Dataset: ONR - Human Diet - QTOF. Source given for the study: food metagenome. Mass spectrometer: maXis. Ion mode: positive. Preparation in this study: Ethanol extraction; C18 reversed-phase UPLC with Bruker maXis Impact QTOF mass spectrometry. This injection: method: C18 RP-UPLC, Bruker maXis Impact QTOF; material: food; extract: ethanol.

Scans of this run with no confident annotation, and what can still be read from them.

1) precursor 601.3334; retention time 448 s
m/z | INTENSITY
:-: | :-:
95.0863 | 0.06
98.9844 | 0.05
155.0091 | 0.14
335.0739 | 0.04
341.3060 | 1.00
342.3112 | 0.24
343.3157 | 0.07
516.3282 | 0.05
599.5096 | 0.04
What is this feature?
Likely the lipid LPI 18:0 (C27H53O12P, [M+H]+). Confidence 0.77.
Peak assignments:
341.3060 C21H41O3+
98.9844 H4O4P+
95.0863 C7H11+

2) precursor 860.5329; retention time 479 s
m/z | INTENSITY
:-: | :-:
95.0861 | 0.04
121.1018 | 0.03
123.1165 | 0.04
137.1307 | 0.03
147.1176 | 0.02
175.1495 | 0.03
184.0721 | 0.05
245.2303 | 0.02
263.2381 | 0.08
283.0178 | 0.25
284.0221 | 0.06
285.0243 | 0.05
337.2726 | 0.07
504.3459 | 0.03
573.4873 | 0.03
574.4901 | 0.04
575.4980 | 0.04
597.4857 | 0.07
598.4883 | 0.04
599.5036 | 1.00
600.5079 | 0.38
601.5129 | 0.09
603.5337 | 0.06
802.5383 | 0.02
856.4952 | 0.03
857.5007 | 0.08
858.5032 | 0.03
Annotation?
A weak lead: PI 34:1, C43H81O13P, [M+Na]+. What was isolated is the M+1 isotope of that ion. Confidence 0.53.

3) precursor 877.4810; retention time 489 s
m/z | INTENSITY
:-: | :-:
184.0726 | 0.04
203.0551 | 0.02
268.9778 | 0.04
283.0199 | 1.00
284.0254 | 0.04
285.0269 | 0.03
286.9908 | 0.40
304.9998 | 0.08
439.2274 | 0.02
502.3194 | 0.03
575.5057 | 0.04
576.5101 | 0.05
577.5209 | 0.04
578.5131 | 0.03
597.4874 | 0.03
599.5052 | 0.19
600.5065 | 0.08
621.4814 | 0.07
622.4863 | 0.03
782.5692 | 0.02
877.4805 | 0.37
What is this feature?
A weak lead: PI 36:6, C45H75O13P, [M+Na]+. Confidence 0.53.
Peak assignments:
877.4805 precursor
599.5052 C39H67O4+
577.5209 C37H69O4+
283.0199 C6H13NaO9P+

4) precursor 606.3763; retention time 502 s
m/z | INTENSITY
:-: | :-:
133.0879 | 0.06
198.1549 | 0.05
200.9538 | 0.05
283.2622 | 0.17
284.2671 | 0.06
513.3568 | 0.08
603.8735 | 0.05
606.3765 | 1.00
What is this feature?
Tentative composition C30H57NO9P+. This ion alone may not settle the call.

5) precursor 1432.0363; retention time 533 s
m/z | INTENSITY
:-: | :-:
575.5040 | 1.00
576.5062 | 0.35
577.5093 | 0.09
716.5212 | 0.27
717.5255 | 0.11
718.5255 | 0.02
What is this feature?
Ion formula C78H149N2O16P2+; adduct and structure open. This ion alone may not settle the call. Some main peaks are unassigned, so the spectrum may be mixed.

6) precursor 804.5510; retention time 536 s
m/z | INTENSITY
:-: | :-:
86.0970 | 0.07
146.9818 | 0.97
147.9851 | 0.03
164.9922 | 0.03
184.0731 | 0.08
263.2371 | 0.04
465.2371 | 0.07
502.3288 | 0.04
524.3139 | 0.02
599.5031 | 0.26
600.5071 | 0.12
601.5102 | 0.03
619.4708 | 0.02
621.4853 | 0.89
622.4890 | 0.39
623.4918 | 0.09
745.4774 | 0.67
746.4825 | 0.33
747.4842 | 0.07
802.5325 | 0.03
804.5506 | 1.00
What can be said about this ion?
A weak lead: PC 36:4, C44H80NO8P, [M+Na]+. Confidence 0.60.
Peak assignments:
804.5506 precursor
745.4774 C41H71NaO8P+ (loss of C3H9N)
502.3288 C26H49NO6P+
465.2371 C23H39NaO6P+
263.2371 C18H31O+
146.9818 C2H5NaO4P+
86.0970 C5H12N+

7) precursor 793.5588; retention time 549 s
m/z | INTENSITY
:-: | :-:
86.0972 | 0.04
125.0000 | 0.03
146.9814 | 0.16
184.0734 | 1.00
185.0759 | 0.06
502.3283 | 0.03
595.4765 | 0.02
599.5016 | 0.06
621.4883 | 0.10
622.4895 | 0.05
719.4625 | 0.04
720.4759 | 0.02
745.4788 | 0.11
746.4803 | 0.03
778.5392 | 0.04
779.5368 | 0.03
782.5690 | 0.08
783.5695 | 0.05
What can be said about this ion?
A weak lead: PE 40:6, C45H78NO8P, [M+H]+. What was isolated is the M+1 isotope of that ion. Confidence 0.58.

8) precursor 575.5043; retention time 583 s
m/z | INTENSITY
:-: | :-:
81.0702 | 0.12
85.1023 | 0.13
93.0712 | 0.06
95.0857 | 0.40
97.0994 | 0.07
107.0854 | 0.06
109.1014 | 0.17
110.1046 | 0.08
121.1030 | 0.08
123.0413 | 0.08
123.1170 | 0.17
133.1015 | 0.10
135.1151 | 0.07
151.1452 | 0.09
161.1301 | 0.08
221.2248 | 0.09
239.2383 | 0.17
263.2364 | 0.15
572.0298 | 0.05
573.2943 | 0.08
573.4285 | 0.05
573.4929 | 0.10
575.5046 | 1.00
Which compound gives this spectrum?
Tentative composition C37H67O4+. A better scan would help confirm this.

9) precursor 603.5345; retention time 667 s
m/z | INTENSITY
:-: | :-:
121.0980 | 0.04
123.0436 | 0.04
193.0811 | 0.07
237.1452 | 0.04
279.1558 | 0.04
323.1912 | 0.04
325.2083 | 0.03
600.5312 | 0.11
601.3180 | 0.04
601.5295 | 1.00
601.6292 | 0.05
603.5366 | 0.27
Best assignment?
Tentative composition C39H71O4+. Some main peaks are unassigned, so the spectrum may be mixed.

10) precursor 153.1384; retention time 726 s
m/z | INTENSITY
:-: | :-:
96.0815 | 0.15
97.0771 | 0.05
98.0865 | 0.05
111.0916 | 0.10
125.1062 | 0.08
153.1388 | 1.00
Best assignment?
Tentative composition C9H17N2+. This spectrum alone may not be enough to confirm it. Confidence 0.63.
Peak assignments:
153.1388 precursor
111.0916 C6H11N2+ (loss of C3H6)
96.0815 C6H10N+ (loss of C3H7N)

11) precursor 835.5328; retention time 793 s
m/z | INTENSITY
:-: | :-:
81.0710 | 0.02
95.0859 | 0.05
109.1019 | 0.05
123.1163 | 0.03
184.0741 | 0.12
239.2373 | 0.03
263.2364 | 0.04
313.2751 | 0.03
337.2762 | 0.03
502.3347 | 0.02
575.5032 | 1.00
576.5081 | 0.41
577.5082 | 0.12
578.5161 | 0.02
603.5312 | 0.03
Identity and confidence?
A weak lead: PI 34:2, C43H79O13P, [M+H]+. Confidence 0.63.
Peak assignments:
575.5032 C37H67O4+
109.1019 C8H13+
95.0859 C7H11+

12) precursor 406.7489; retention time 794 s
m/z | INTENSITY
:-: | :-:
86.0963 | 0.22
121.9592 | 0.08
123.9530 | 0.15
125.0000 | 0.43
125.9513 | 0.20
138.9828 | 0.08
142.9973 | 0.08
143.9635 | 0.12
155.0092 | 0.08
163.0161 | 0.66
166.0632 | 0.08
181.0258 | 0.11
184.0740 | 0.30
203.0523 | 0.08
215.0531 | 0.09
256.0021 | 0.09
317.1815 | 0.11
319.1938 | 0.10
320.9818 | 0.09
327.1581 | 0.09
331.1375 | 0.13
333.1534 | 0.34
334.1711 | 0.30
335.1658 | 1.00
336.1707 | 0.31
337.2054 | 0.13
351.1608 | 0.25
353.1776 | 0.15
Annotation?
Fragments with one fitting formula: 142.9973 C5H3O5+, 86.0963 C5H12N+. No confident formula. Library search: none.
